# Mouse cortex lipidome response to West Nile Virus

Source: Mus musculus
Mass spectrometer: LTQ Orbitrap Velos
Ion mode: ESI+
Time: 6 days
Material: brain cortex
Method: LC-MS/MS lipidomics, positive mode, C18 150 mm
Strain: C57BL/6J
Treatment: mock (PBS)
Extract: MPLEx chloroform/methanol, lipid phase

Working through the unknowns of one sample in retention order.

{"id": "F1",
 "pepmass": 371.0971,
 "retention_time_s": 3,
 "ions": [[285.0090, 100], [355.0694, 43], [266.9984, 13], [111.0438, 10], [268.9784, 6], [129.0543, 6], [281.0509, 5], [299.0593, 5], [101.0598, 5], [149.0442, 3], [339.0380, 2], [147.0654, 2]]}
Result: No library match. No formula scored well. Fragments with one fitting formula: 129.0543 C6H9O3+, 111.0438 C6H7O2+.

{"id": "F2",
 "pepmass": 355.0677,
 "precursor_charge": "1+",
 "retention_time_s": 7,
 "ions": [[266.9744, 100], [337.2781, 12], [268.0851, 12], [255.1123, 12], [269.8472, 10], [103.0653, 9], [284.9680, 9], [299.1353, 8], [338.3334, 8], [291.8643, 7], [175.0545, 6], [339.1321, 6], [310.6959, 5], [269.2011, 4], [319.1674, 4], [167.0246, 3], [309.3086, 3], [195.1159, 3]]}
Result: Reads as siloxane background ion. This scan alone may not settle the call. Confidence 0.93.

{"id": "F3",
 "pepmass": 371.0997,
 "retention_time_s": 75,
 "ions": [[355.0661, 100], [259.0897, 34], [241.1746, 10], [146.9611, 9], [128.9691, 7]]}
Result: Reads as siloxane background ion. This scan alone may not settle the call. Confidence 0.93.

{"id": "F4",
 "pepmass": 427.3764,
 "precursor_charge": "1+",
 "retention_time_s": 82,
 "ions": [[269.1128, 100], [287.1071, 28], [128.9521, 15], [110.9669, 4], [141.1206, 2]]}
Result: Ion formula probably C26H51O4+. Some main peaks are unassigned, so the spectrum may be mixed.

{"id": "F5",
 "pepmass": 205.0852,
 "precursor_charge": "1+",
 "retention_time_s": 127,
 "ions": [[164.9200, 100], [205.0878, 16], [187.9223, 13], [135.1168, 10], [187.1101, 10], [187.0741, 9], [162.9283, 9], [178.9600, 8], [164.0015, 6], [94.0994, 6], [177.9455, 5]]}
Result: Reads as inorganic or metal-containing ion. Confidence 0.80.

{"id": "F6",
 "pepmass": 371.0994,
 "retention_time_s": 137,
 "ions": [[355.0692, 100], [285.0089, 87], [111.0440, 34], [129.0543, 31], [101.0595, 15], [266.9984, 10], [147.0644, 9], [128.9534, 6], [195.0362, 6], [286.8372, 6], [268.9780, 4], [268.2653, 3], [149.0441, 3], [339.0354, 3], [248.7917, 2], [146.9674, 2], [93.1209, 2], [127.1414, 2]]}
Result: Reads as siloxane background ion. This scan alone may not settle the call. Confidence 0.93.

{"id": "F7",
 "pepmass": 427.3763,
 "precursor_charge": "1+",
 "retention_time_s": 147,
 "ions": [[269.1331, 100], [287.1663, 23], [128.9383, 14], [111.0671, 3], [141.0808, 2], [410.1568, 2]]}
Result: Composition C26H51O4+; not identified further. This scan alone may not settle the call. Some main peaks are unassigned, so the spectrum may be mixed.

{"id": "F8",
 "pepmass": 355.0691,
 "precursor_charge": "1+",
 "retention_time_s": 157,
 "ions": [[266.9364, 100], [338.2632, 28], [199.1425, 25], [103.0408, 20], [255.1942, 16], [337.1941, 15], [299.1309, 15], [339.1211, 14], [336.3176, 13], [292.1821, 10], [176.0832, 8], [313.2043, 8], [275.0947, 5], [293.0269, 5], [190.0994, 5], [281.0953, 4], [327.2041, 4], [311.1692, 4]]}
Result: Reads as siloxane background ion. This scan alone may not settle the call. Confidence 0.93.

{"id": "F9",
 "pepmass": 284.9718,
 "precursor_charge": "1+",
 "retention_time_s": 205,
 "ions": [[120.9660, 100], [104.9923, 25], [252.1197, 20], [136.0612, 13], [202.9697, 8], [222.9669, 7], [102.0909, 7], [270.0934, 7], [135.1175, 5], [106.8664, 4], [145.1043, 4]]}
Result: Reads as inorganic or metal-containing ion. This scan alone may not settle the call. Confidence 0.75.

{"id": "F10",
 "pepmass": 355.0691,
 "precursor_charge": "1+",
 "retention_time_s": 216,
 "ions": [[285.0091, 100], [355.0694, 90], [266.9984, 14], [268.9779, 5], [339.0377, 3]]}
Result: Reads as siloxane background ion. Confidence 0.95.

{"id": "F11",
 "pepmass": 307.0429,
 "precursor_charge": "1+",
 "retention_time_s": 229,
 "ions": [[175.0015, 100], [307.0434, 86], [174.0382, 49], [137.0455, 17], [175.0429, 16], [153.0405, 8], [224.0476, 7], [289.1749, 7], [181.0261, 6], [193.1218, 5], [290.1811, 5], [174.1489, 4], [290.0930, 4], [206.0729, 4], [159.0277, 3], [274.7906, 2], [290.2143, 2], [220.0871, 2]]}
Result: Tentatively Inosine, O=c1nc[nH]c2c1ncn2C1OC(CO)C(O)C1O (C10H12N4O5, [M+K]+). Confidence 0.62.
Peak formulas, by exact mass: m/z 137.0455 C5H5N4O+ (loss of C5H7KO4) | m/z 153.0405 C5H5N4O2+ (loss of C5H7KO3) | m/z 174.0382 C4H6N4O4+• | m/z 175.0015 C5H4KN4O+ (loss of C5H8O4) | m/z 181.0261 C7H10KO3+ (loss of C3H2N4O2) | m/z 307.0434 C10H12KN4O5+ (precursor)

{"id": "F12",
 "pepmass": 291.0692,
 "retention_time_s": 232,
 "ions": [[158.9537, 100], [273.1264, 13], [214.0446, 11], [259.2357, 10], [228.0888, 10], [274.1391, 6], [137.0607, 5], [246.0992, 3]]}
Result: Ion formula probably C10H12N4NaO5+. This scan alone may not settle the call. Some main peaks are unassigned, so the spectrum may be mixed.

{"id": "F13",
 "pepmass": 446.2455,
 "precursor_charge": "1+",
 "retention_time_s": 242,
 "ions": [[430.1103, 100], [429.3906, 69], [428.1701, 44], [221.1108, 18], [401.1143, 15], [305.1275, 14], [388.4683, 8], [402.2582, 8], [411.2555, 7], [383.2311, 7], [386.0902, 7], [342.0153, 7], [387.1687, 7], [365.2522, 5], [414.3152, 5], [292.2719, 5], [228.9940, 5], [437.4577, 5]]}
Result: Ion formula probably C24H36N3O3S+. This scan alone may not settle the call. Some main peaks are unassigned, so the spectrum may be mixed.

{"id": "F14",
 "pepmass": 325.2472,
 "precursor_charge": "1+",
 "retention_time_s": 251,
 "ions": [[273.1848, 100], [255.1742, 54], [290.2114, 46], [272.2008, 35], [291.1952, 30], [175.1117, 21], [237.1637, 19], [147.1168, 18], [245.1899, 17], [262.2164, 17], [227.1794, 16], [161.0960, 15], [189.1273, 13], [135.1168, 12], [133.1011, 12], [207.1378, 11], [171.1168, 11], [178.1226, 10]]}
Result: Ion formula probably C18H33N2O3+. The call may need more than this one scan. Confidence 0.67.
Peak formulas, by exact mass: m/z 133.1011 C10H13+ (loss of C8H20N2O3) | m/z 135.1168 C10H15+ (loss of C8H18N2O3) | m/z 147.1168 C11H15+ (loss of C7H18N2O3) | m/z 161.0960 C11H13O+ (loss of C7H20N2O2) | m/z 171.1168 C13H15+ (loss of C5H18N2O3) | m/z 175.1117 C12H15O+ (loss of C6H18N2O2) | m/z 178.1226 C11H16NO+ (loss of C7H17NO2) | m/z 207.1378 C13H19O2+ (loss of C5H14N2O) | m/z 227.1794 C17H23+ (loss of CH10N2O3) | m/z 245.1899 C17H25O+ (loss of CH8N2O2) | m/z 262.2164 C17H28NO+ (loss of CH5NO2) | m/z 272.2008 C18H26NO+ (loss of 2 H2O + NH3) | m/z 290.2114 C18H28NO2+ (loss of H2O + NH3)

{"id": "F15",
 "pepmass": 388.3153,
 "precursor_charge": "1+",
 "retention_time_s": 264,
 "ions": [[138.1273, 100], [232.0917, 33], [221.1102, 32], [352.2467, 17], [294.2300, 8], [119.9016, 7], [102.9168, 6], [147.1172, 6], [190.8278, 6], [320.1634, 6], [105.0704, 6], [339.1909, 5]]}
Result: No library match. No formula scored well. Fragments with one fitting formula: 147.1172 C11H15+, 138.1273 C9H16N+, 105.0704 C8H9+.

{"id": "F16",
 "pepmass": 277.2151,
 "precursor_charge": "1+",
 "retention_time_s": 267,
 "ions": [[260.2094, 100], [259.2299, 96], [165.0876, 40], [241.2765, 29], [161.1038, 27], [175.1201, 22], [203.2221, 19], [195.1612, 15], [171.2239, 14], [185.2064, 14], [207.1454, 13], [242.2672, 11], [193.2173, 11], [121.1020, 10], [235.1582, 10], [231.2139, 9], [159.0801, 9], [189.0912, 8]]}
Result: Composition C18H29O2+; not identified further. This scan alone may not settle the call. Some main peaks are unassigned, so the spectrum may be mixed.

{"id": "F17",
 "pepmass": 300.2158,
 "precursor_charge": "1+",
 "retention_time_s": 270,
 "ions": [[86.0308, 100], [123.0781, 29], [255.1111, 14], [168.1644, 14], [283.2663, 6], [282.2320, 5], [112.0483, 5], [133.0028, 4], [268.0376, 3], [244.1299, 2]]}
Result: Ion formula probably C16H30NO4+. This scan alone may not settle the call. Some main peaks are unassigned, so the spectrum may be mixed.

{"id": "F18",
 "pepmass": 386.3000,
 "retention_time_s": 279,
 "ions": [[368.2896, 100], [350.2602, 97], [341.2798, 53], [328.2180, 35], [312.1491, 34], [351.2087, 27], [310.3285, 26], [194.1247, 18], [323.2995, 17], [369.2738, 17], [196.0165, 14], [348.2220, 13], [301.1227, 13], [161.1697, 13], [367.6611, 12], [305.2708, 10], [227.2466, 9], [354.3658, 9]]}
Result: Ion formula probably C20H40N3O4+. Some main peaks are unassigned, so the spectrum may be mixed.

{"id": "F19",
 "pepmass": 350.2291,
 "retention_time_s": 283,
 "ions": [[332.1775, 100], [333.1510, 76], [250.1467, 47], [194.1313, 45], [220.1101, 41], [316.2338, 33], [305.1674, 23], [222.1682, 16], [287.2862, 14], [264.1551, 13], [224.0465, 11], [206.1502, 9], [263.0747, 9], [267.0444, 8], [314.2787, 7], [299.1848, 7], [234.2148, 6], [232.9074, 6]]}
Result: Composition C18H33NNaO4+; not identified further. Another ion of the same compound would help confirm this.

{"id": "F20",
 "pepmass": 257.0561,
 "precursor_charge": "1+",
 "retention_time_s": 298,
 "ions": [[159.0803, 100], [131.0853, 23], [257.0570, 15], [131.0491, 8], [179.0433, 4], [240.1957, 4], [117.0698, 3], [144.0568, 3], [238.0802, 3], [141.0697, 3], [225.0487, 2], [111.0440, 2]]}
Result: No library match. Candidate ion formulas, none certain: C11H14O5P+ 0.70. Top candidate: [M+H]+ of C11H13O5P. If C11H14O5P+: main product ions: 159.0803 C11H11O+, 131.0853 C10H11+, 131.0491 C9H7O+. Losses from the precursor: H3PO4 to 159.0803.

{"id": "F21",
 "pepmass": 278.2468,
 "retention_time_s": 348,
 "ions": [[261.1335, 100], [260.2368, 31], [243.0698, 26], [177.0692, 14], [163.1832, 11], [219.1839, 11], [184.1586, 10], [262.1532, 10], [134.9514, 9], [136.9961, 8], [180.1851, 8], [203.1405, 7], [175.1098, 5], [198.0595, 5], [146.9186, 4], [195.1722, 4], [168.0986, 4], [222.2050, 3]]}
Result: Ion formula probably C18H32NO+. Some main peaks are unassigned, so the spectrum may be mixed.

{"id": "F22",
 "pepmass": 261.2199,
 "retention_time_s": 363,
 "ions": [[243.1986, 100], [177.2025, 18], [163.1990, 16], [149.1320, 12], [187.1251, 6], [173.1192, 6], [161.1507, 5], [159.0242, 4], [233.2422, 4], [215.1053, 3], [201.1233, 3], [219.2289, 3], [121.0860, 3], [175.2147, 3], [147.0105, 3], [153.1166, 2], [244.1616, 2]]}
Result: Composition C18H29O+; not identified further. This scan alone may not settle the call. Some main peaks are unassigned, so the spectrum may be mixed.

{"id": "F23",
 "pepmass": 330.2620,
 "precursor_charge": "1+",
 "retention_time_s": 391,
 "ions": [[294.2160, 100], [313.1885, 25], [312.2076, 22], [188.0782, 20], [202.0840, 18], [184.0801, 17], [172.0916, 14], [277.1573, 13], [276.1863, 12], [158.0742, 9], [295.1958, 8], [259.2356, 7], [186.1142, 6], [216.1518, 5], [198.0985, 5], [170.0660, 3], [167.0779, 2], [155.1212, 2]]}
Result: Ion formula probably C18H36NO4+. Some main peaks are unassigned, so the spectrum may be mixed.

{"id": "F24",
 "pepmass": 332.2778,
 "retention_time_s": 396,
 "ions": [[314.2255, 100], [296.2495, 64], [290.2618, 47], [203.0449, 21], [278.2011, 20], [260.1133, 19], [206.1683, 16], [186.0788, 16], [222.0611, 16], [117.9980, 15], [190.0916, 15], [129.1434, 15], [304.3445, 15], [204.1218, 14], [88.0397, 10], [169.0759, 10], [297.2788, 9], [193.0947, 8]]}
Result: Ion formula probably C18H38NO4+.

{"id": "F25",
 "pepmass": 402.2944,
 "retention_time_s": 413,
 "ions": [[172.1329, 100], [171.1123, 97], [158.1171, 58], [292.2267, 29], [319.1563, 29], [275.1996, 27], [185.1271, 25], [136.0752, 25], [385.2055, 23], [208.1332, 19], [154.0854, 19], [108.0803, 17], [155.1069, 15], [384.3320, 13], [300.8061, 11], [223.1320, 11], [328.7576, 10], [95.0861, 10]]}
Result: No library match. Candidate ion formulas, none certain: C20H40N3O5+ 0.08. Fragments with one fitting formula: 172.1329 C9H18NO2+, 155.1069 C9H15O2+, 136.0752 C8H10NO+, 108.0803 C7H10N+. Possible markers: 136.0752 (tyrosine immonium).
